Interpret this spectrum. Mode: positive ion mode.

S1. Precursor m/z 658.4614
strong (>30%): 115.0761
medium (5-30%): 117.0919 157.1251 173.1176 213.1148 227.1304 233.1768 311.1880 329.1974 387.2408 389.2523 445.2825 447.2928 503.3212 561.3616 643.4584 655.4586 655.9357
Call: Formula: undetermined. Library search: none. Observed at 536 s.

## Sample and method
Sample origin: Homo sapiens
Acquired on: maXis
Preparation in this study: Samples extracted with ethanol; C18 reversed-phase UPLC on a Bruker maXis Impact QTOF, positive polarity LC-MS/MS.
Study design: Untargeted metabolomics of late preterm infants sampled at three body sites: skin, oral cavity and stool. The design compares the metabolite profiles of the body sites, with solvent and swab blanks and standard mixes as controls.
Method: C18 RP-UPLC maXis Impact positive mode
Material: oral cavity swab
Clinical group: healthy late preterm infant
Keywords: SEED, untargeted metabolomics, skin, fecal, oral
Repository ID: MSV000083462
